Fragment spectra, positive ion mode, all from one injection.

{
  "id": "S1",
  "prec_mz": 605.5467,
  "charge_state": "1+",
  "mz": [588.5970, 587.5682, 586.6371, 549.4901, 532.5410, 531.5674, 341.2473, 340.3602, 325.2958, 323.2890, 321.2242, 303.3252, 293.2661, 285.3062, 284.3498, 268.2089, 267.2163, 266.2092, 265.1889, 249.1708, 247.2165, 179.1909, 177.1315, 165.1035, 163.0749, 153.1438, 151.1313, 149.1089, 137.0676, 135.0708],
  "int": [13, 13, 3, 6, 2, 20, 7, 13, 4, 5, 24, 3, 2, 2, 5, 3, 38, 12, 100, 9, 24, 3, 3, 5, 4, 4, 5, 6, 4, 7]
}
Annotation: Composition C39H73O4+; not identified further. A better scan would help confirm this. Retention 56.0 min.

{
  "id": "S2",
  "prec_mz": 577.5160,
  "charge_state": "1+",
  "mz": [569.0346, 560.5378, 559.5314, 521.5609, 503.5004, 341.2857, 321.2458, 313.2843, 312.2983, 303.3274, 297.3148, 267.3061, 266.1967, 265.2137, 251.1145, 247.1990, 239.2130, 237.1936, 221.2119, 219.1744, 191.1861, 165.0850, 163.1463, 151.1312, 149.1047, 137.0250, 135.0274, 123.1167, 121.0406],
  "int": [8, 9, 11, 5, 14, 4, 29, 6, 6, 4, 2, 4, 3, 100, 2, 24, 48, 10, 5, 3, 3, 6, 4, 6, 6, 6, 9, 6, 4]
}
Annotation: Best ion formula, uncertain: C37H69O4+. Retention 56.2 min.

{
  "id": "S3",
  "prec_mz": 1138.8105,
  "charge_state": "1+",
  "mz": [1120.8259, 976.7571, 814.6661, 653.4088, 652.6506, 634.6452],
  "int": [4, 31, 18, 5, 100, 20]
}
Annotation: Tentatively iGb3Cer d18:0/24:0, CCCCCCCCCCCCCCCCCCCCCCCC(=O)NC(COC1OC(CO)C(OC2OC(CO)C(O)C(OC3OC(CO)C(O)C(O)C3O)C2O)C(O)C1O)C(O)CCCCCCCCCCCCCCC or a related isomer (C60H115NO18, [M+H]+). Retention 56.8 min.
Chance of each structure for C60H115NO18 [M+H]+: 0.17 Gb3Cer d18:0/24:0, CCCCCCCCCCCCCCCCCCCCCCCC(=O)NC(COC1OC(CO)C(OC2OC(CO)C(OC3OC(CO)C(O)C(O)C3O)C(O)C2O)C(O)C1O)C(O)CCCCCCCCCCCCCCC; 0.07 iGb3Cer d18:0/24:0, CCCCCCCCCCCCCCCCCCCCCCCC(=O)NC(COC1OC(CO)C(OC2OC(CO)C(O)C(OC3OC(CO)C(O)C(O)C3O)C2O)C(O)C1O)C(O)CCCCCCCCCCCCCCC; 0.76 none of these
Peak assignments: m/z 634.6452 C42H84NO2+; m/z 652.6506 C46H84O+•; m/z 653.4088 C32H61O13+; m/z 976.7571 C54H106NO13+

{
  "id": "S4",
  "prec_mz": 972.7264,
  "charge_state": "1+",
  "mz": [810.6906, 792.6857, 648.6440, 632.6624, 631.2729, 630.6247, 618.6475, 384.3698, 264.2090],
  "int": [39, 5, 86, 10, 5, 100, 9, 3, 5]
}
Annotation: Best ion formula, uncertain: C54H102NO13+. A better scan would help confirm this. Retention 55.6 min.

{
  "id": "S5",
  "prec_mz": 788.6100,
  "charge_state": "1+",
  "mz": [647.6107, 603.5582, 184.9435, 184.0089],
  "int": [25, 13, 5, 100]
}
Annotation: Best ion formula, uncertain: C44H87NO8P+. A better scan would help confirm this. Retention 56.7 min.

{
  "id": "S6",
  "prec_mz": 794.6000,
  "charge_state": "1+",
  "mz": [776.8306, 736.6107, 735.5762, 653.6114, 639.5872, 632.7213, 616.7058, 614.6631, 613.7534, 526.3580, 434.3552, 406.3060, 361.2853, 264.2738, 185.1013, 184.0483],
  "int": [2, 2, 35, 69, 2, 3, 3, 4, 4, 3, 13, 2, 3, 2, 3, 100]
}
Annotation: Tentatively the lipid PC 38:3 (C46H86NO8P, [M+H-H2O]+). Retention 56.1 min.

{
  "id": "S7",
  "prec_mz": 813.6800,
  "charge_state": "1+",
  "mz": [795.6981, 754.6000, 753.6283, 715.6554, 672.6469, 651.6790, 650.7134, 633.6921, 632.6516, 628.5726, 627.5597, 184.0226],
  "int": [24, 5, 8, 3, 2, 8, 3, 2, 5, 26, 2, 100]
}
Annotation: Best ion formula, uncertain: C47H94N2O6P+. A better scan would help confirm this. Retention 56.7 min.

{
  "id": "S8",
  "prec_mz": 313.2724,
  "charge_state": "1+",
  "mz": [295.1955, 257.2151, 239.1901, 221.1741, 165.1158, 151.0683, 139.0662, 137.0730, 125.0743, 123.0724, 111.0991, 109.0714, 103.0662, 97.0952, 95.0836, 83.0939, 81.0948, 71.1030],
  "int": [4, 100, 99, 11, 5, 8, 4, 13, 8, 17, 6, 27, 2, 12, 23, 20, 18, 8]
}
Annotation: Composition C19H37O3+; not identified further. A better scan would help confirm this. Some main peaks are unassigned, so the spectrum may be mixed. Retention 56.7 min.

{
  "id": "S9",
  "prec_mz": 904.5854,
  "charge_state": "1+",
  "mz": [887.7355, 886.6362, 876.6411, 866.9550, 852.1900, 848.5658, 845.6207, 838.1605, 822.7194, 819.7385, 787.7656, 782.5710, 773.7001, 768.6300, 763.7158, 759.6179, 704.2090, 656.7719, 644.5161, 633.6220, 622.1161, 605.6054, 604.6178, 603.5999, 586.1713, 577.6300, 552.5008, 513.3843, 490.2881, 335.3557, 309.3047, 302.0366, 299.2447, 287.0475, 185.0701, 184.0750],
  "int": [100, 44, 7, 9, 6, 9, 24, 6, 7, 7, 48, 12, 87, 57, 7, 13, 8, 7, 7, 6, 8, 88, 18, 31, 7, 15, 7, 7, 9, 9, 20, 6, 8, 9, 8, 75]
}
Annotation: Best ion formula, uncertain: C47H87NO13P+. Retention 55.3 min.

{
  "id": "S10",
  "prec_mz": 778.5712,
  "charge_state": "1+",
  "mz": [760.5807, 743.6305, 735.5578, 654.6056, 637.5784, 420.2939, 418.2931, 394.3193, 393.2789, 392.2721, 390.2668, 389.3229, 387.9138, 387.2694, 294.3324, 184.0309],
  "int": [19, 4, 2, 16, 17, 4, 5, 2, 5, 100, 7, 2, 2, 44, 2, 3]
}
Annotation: Composition C45H81NO7P+; not identified further. A better scan would help confirm this. Retention 56.2 min.

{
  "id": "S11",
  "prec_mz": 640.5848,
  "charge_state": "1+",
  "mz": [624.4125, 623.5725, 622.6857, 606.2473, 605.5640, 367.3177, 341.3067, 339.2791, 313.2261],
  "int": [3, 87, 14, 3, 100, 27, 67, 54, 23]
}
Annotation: Best ion formula, uncertain: C39H78NO5+. Some main peaks are unassigned, so the spectrum may be mixed. Retention 56.9 min.

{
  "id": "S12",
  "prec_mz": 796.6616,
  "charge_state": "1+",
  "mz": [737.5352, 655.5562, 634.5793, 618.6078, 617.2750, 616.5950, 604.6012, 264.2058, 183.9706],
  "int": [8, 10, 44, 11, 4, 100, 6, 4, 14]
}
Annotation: Best ion formula, uncertain: C47H90NO8+. Retention 55.8 min.

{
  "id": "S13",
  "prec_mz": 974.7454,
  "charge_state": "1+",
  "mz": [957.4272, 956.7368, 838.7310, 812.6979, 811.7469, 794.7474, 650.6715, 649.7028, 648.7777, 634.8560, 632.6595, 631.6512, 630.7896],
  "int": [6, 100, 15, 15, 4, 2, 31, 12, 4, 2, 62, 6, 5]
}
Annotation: Probably Hex2Cer 42:1;O2, C54H103NO13, as [M+H]+. Retention 56.6 min.
Peak assignments: m/z 650.6715 C47H86+•; m/z 812.6979 C48H94NO8+; m/z 956.7368 C54H102NO12+ (H2O lost)

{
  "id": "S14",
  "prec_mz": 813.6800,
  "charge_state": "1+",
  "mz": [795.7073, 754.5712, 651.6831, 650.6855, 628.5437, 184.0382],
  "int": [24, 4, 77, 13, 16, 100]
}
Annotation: Best ion formula, uncertain: C47H94N2O6P+. A better scan would help confirm this. Retention 55.7 min.
Peak assignments: m/z 184.0382 C11H6NO2+

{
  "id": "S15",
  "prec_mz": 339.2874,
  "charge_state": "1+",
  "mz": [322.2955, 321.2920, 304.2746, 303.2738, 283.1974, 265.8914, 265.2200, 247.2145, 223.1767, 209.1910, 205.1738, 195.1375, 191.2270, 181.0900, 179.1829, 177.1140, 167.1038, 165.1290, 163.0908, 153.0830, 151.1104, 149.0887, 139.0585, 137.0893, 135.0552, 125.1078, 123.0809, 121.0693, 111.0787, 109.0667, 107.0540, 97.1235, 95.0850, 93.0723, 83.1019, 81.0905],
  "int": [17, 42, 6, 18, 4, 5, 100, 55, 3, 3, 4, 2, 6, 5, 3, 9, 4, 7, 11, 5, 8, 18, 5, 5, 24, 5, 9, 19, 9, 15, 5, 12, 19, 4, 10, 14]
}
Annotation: Best ion formula, uncertain: C21H39O3+. A better scan would help confirm this. Some main peaks are unassigned, so the spectrum may be mixed. Retention 56.5 min.

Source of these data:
Sample origin: Homo sapiens
MS platform: LTQ Orbitrap Velos
Study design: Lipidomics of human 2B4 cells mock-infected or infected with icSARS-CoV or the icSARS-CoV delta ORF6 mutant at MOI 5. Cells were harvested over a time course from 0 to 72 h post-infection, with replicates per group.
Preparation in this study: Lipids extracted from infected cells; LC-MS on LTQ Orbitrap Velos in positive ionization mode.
Dose: MOI 5
Treatment: mock infection
Material: cells
Time: 60 h post-infection
Method: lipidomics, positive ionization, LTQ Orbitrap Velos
Strain: 2B4
Title: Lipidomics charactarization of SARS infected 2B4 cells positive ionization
Keywords: proteomics
